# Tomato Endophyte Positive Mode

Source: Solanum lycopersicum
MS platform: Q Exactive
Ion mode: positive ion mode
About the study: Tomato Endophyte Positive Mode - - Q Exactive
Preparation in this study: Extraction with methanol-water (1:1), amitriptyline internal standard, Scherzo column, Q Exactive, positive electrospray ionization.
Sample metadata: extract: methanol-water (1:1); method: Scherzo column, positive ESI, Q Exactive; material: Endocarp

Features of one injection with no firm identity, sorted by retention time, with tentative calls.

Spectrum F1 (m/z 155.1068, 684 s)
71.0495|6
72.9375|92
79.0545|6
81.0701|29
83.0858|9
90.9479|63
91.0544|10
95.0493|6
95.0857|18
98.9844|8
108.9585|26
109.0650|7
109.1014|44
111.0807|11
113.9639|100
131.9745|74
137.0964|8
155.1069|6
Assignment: C9H15O2+; most likely C9H14O2 as [M+H]+. No structure assigned. Much of the strong signal is not assigned to this ion.

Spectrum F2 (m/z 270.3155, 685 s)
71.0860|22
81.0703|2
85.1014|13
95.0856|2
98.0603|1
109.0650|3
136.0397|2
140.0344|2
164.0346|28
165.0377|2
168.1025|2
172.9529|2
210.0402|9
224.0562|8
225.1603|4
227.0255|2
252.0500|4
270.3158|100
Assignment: Composition C18H40N+; not identified further.

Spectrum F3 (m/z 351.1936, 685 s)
79.0546|47 C6H7+
81.0703|96 C6H9+
91.0545|38 C7H7+
93.0701|81 C7H9+
95.0857|82 C7H11+
107.0857|57 C8H11+
109.1013|43 C8H13+
119.0860|57 C9H11+
121.1017|51 C9H13+
123.0808|46 C8H11O+
133.1014|60 C10H13+
135.1167|48 C10H15+
137.0600|100 C8H9O2+
147.1174|57 C11H15+
229.0755|84
247.0860|49
259.2062|57 C18H27O+ (loss of H5KO3)
277.2162|80 C18H29O2+ (loss of H3KO2)
Assignment: C18H32KO4+; most likely C18H32O4 as [M+K]+. No structure assigned. Another ion of the same compound would help confirm this.

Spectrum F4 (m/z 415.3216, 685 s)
91.0543|5 C7H7+
105.0701|6 C8H9+
107.0858|6 C8H11+
119.0858|100 C9H11+
133.1012|4 C10H13+
145.1015|6 C11H13+
147.1171|10 C11H15+
159.1173|8 C12H15+
161.1329|56 C12H17+
166.0502|43
173.1327|4 C13H17+
180.0658|13
204.1025|11
222.1130|96
255.2110|28 C19H27+ (loss of C8H16O3)
273.2215|77 C19H29O+ (loss of C8H14O2)
357.2792|4
415.3216|5 C27H43O3+ precursor
Assignment: C27H43O3+; most likely C27H42O3 as [M+H]+. No structure assigned.
Ranked candidates for C27H42O3 [M+H]+: CC1COC23OC4CC5C6CCC7CC(O)CCC7(C)C6CCC5(C)C4C2(C)C3C1 (0.10); CC1C=CC2(OC1)OC1CC3C4CCC5CC(O)CCC5(C)C4CCC3(C)C1C2C (in silico) (0.03); other (0.87)

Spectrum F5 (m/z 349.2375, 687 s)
79.0546|54 C6H7+
81.0702|33 C6H9+
91.0544|30 C7H7+
93.0701|39 C7H9+
95.0858|22 C7H11+
105.0701|30 C8H9+
107.0494|14 C7H7O+
107.0858|38 C8H11+
109.1014|17 C8H13+
119.0857|25 C9H11+
121.1015|20 C9H13+
123.0807|14 C8H11O+
131.0857|20 C10H11+
133.1014|21 C10H13+
149.0965|26 C10H13O+
219.1750|29 C15H23O+ (loss of C6H10O3)
275.2008|27 C18H27O2+ (loss of C3H6O2)
349.2366|100 C21H33O4+ precursor
Assignment: A weak lead: MG 18:4;O, C21H34O5, [M+H-H2O]+.

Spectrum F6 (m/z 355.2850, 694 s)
79.0545|24 C6H7+
81.0702|97 C6H9+
83.0858|37 C6H11+
93.0701|34 C7H9+
95.0857|100 C7H11+
97.1013|27 C7H13+
107.0857|28 C8H11+
109.1014|57 C8H13+
121.1014|43 C9H13+
123.1169|33 C9H15+
133.1014|26 C10H13+
135.1170|26 C10H15+
149.1328|19 C11H17+
161.1329|25 C12H17+ (loss of C9H22O4)
163.1483|21 C12H19+ (loss of C9H20O4)
245.2267|71 C18H29+ (loss of C3H10O4)
263.2372|66 C18H31O+ (loss of C3H8O3)
337.2740|43 C21H37O3+ (loss of H2O)
Assignment: C21H39O4+; most likely C21H38O4 as [M+H]+. No structure assigned.

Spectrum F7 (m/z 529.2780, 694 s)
81.0700|2
109.1013|3
203.0319|2
209.1152|97 C10H18NaO3+
349.2357|100 C19H34NaO4+ (loss of C9H8O4)
485.2879|5 C27H42NaO6+ (loss of CO2)
529.2778|70 C28H42NaO8+ precursor
Assignment: C28H42NaO8+; most likely C28H42O8 as [M+Na]+. No structure assigned.

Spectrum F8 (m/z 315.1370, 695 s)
86.0062|95 C3H4NS+
95.0857|30 C7H11+
109.1014|80 C8H13+
112.0219|16 C5H6NS+
116.0167|77 C4H6NOS+ (loss of C10H17NO3)
126.0375|20 C6H8NS+ (loss of C8H15NO4)
143.0277|52 C5H7N2OS+ (loss of C9H16O3)
144.0117|16 C5H6NO2S+ (loss of C9H17NO2)
148.1124|15 C10H14N+ (loss of C4H9NO4S)
151.0581|16 C9H11S+ (loss of C5H12N2O4)
162.0222|24 C5H8NO3S+ (loss of C9H15NO)
166.1230|36 C10H16NO+ (loss of C4H7NO3S)
168.0845|27 C9H14NS+ (loss of C5H9NO4)
189.0333|26 C6H9N2O3S+ (loss of C8H14O)
194.1002|100 C11H16NS+ (loss of C3H7NO4)
212.1109|54 C11H18NOS+ (loss of C3H5NO3)
297.1266|87 C14H21N2O3S+ (loss of H2O)
315.1374|95 C14H23N2O4S+ precursor
Assignment: Best ion formula, uncertain: C14H23N2O4S+.
Ranked candidates for C14H22N2O4S [M+H]+: O=C(O)CC1(CNC(=O)CN2CSCC2=O)CCCCC1 (0.19); O=C(CN1CSCC1=O)NC1CCCCCCC1C(=O)O (0.09); other (0.72)

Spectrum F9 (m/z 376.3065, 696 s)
71.0496|36 C4H7O+
71.0859|8 C5H11+
81.0702|25 C6H9+
83.0857|10 C6H11+
93.0701|9 C7H9+
95.0857|9 C7H11+
97.1014|16 C7H13+
99.0805|11 C6H11O+
107.0857|10 C8H11+
109.1014|69 C8H13+
119.0856|8 C9H11+
125.0963|20 C8H13O+
155.1071|30 C9H15O2+
155.1433|16 C10H19O+
173.1176|100 C9H17O3+
187.1332|66 C10H19O3+ (loss of C10H23NO2)
203.1284|18 C10H19O4+ (loss of C10H23NO)
277.2164|20 C18H29O2+ (loss of C2H13NO3)
Assignment: C20H42NO5+; most likely C20H38O5 as [M+NH4]+. No structure assigned. Class: Fatty Acyls.

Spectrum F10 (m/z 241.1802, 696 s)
71.0495|100 C4H7O+ (loss of C10H18O2)
79.0546|12 C6H7+ (loss of C8H18O3)
81.0701|44 C6H9+ (loss of C8H16O3)
85.0650|7 C5H9O+ (loss of C9H16O2)
91.0544|9 C7H7+ (loss of C7H18O3)
93.0701|27 C7H9+ (loss of C7H16O3)
95.0493|4 C6H7O+ (loss of C8H18O2)
95.0857|24 C7H11+ (loss of C7H14O3)
97.0649|5 C6H9O+ (loss of C8H16O2)
105.0701|6 C8H9+ (loss of C6H16O3)
107.0857|11 C8H11+ (loss of C6H14O3)
117.0701|11 C9H9+ (loss of C5H16O3)
131.0858|12 C10H11+ (loss of C4H14O3)
133.1015|11
135.1170|22 C10H15+ (loss of C4H10O3)
149.1328|13 C11H17+ (loss of C3H8O3)
159.1172|26 C12H15+ (loss of C2H10O3)
177.1276|12 C12H17O+ (loss of C2H8O2)
Assignment: C14H25O3+; most likely C14H24O3 as [M+H]+. No structure assigned.
Ranked candidates for C14H24O3 [M+H]+: methyl 12-methoxydodeca-9,11-dienoate, COC=CC=CCCCCCCCC(=O)OC (0.21); other (0.79)

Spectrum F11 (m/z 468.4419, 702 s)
71.0859|2 C5H11+
81.0702|5 C6H9+
83.0858|3 C6H11+
84.0811|8 C5H10N+
85.0651|8 C5H9O+
85.1012|2
95.0857|3 C7H11+
97.1011|1
102.0916|31 C5H12NO+
104.1068|1
123.1170|4 C9H15+
128.1069|1
184.0735|2
311.2944|51 C20H39O2+ (loss of C9H19NO)
328.3216|6 C20H42NO2+ (loss of C9H16O)
368.3533|52 C23H46NO2+ (loss of C6H12O)
412.3775|1
468.4422|100 C29H58NO3+ precursor
Assignment: [M+H]+ of C29H57NO3; probably CCCCCCCCCCCCCCCCCC(=O)OCCN1C(C)(C)CC(O)CC1(C)C or a near isomer. Class: Fatty Acyls.
Ranked candidates for C29H57NO3 [M+H]+: CCCCCCCCCCCCCCCCCC(=O)OCCN1C(C)(C)CC(O)CC1(C)C (0.71); other (0.29)

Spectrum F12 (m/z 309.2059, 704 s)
81.0702|20 C6H9+
93.0702|7 C7H9+
95.0857|8 C7H11+
107.0858|11 C8H11+
109.0651|8 C7H9O+
109.1014|7 C8H13+
111.0443|12 C6H7O2+ (loss of C12H22O2)
121.1014|7 C9H13+ (loss of C9H16O4)
135.1171|10 C10H15+ (loss of C8H14O4)
137.0600|100 C8H9O2+ (loss of C10H20O2)
147.1171|7 C11H15+ (loss of C7H14O4)
161.0965|5 C11H13O+ (loss of C7H16O3)
203.1800|6 C15H23+ (loss of C3H6O4)
231.1748|9 C16H23O+ (loss of C2H6O3)
249.1852|10 C16H25O2+ (loss of C2H4O2)
277.1801|39 C17H25O3+ (loss of CH4O)
277.2156|7
295.1904|11 C17H27O4+ (loss of CH2)
Assignment: C18H29O4+; most likely C18H28O4 as [M+H]+. No structure assigned.

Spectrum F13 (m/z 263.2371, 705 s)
79.0546|19 C6H7+ (loss of C12H24O)
81.0702|99 C6H9+ (loss of C12H22O)
83.0858|18 C6H11+ (loss of C12H20O)
91.0545|17 C7H7+ (loss of C11H24O)
93.0701|27 C7H9+ (loss of C11H22O)
95.0857|100 C7H11+ (loss of C11H20O)
107.0857|20 C8H11+ (loss of C10H20O)
109.1014|56 C8H13+ (loss of C10H18O)
119.0858|16 C9H11+ (loss of C9H20O)
121.1014|27 C9H13+ (loss of C9H18O)
123.1170|25 C9H15+ (loss of C9H16O)
133.1014|25 C10H13+ (loss of C8H18O)
135.1170|17 C10H15+ (loss of C8H16O)
147.1170|17 C11H15+ (loss of C7H16O)
161.1329|17 C12H17+ (loss of C6H14O)
165.1643|18 C12H21+ (loss of C6H10O)
245.2268|55 C18H29+ (loss of H2O)
263.2372|93 C18H31O+ precursor
Assignment: Composition C18H31O+; not identified further. Class: Fatty Acyls.

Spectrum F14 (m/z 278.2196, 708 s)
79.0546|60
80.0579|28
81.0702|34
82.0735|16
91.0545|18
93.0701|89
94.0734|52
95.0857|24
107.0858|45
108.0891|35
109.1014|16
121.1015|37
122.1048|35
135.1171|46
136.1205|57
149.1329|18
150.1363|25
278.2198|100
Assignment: Composition C18H29O2+; not identified further. Class: Fatty Acyls. The selected precursor is its M+1 isotope peak.

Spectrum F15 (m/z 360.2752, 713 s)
79.0546|24 C6H7+
81.0702|32 C6H9+
83.0858|20 C6H11+
91.0546|23 C7H7+
93.0701|31 C7H9+
95.0494|20 C6H7O+
95.0858|61 C7H11+
107.0860|21 C8H11+
109.1014|40 C8H13+
119.0859|20 C9H11+
121.1017|29 C9H13+
139.1120|22 C9H15O+
160.0220|48
173.1183|25 C9H17O3+ (loss of C10H21NO2)
239.0278|100
241.0437|74
285.0329|36
342.0549|71
Assignment: Best ion formula, uncertain: C19H38NO5+. Another ion of the same compound would help confirm this.

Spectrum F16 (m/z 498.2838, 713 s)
71.0860|13 C5H11+
81.0702|9 C6H9+
83.0858|7 C6H11+
85.1015|10 C6H13+
88.0396|63 C3H6NO2+
95.0858|13 C7H11+
97.1013|3
98.9844|22 H4O4P+
106.0501|28 C3H8NO3+
109.1014|7 C8H13+
123.1172|3
155.0107|30 C3H8O5P+
173.0215|5 C3H10O6P+
239.2377|5 C16H31O+
313.2739|100 C19H37O3+ (loss of C3H8NO6P)
326.2694|9 C19H36NO3+ (loss of C3H9O6P)
393.2413|15 C19H38O6P+ (loss of C3H7NO3)
447.3485|4
Assignment: A weak lead: LPS 16:0, C22H44NO9P, [M+H]+.

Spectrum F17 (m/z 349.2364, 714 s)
79.0546|2 C6H7+
81.0703|4 C6H9+
91.0545|1 C7H7+
93.0701|2 C7H9+
95.0856|3 C7H11+
105.0702|2 C8H9+
107.0858|2 C8H11+
109.0650|4 C7H9O+
109.1015|3 C8H13+
119.0858|2 C9H11+
121.1014|2 C9H13+
123.0806|6 C8H11O+
133.1016|2 C10H13+
137.0462|1
147.1171|2 C11H15+
159.1172|1 C12H15+ (loss of C7H19NaO4)
179.1435|26 C12H19O+ (loss of C7H15NaO3)
349.2360|100 C19H34NaO4+ precursor
Assignment: Best ion formula, uncertain: C19H34NaO4+.

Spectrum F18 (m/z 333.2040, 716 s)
79.0545|5 C6H7+
81.0702|6 C6H9+
91.0545|6 C7H7+
93.0700|7 C7H9+
105.0704|6 C8H9+
107.0857|5 C8H11+
119.0862|5 C9H11+
121.1016|5 C9H13+
133.1014|7 C10H13+
135.1170|4 C10H15+ (loss of C8H15NaO4)
145.1018|4 C11H13+ (loss of C7H17NaO4)
178.0328|5
194.0276|10
195.0998|4 C9H16NaO3+ (loss of C9H14O)
222.0224|5
315.0652|5
315.1941|13 C18H28NaO3+ (loss of H2O)
333.2044|100 C18H30NaO4+ precursor
Assignment: Best ion formula, uncertain: C18H30NaO4+.

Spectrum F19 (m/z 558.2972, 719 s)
71.0734|8
81.0702|7 C6H9+
86.0967|89 C5H12N+
93.0702|2
95.0857|7 C7H11+
104.1072|3
162.9561|91 C2H5KO4P+
313.2742|2
337.2740|7 C21H37O3+
485.3032|2
499.2232|100 C23H41KO7P+ (loss of C3H9N)
558.2966|42 C26H50KNO7P+ precursor
Assignment: C26H50KNO7P+; most likely C26H50NO7P as [M+K]+. No structure assigned.

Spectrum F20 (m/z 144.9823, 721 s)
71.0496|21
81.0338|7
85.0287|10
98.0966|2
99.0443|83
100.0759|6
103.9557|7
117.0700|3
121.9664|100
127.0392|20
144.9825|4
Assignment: Reads as inorganic or metal-containing ion. A better scan would help confirm this.

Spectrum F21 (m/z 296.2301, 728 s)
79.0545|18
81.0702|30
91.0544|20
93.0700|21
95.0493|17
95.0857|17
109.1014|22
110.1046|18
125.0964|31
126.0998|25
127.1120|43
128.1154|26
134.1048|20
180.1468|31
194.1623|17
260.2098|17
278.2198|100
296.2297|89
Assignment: Composition C18H31O3+; not identified further. The selected precursor is its M+1 isotope peak.

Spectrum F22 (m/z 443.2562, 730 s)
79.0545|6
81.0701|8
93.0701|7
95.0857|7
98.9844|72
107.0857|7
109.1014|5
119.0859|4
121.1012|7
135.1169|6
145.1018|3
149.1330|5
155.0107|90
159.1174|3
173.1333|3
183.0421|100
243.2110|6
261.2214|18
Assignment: Candidate ion formulas, none certain: C23H40O6P+ 0.80. The first would be C23H39O6P as [M+H]+. If C23H40O6P+: assigned ions: 261.2214 C18H29O+, 243.2110 C18H27+, 183.0421 C5H12O5P+, 155.0107 C3H8O5P+, 149.1330 C11H17+, 135.1169 C10H15+, 121.1012 C9H13+, 109.1014 C8H13+, 107.0857 C8H11+, 98.9844 H4O4P+, 95.0857 C7H11+, 93.0701 C7H9+, 81.0701 C6H9+, 79.0545 C6H7+.

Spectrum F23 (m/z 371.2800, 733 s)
79.0545|38 C6H7+
81.0702|100 C6H9+
83.0858|25 C6H11+
93.0701|44 C7H9+
95.0857|90 C7H11+
97.0650|23 C6H9O+
97.1014|29 C7H13+
107.0858|51 C8H11+
109.1014|66 C8H13+
121.1014|28 C9H13+
123.1171|25 C9H15+
131.0858|18 C10H11+
135.1169|47 C10H15+
137.1328|17 C10H17+
147.1174|18 C11H15+
261.2217|41 C18H29O+ (loss of C3H10O4)
279.2320|74 C18H31O2+ (loss of C3H8O3)
353.2695|75 C21H37O4+ (loss of H2O)
Assignment: A weak lead: MG 18:2;O, C21H38O5, [M+H]+.

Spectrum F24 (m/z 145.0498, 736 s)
71.0496|18 C4H7O+ (loss of C2H2O3)
81.0338|6 C5H5O+ (loss of CH2O2 + H2O)
85.0287|8 C4H5O2+ (loss of C2H4O2)
99.0443|71 C5H7O2+ (loss of CH2O2)
100.0759|6
103.9557|7
121.9664|100
127.0392|15 C6H7O3+ (loss of H2O)
145.0499|10 C6H9O4+ precursor
Assignment: Composition C6H9O4+; not identified further.

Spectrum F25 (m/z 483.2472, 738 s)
79.0546|8 C6H7+
81.0702|16 C6H9+
86.0967|5
91.0543|4 C7H7+
93.0702|9 C7H9+
95.0857|13 C7H11+
104.1072|15
105.0700|4 C8H9+
107.0859|5 C8H11+
109.1014|6 C8H13+
121.1013|5 C9H13+
148.9978|73 C2H7NaO4P+
160.0761|19
184.0736|15 C9H12O4+•
335.2583|18 C21H35O3+ (loss of C2H6NaO4P)
357.2406|6
375.2507|6 C21H36NaO4+ (loss of C2H5O3P)
483.2497|100 C23H41NaO7P+ precursor
Assignment: Best ion formula, uncertain: C23H41NaO7P+.
Ranked candidates for C23H41O7P [M+Na]+: CCC=CCC=CCC=CCCCCCCCC(=O)OCC(O)COP(=O)(O)OCC (0.47); other (0.53)
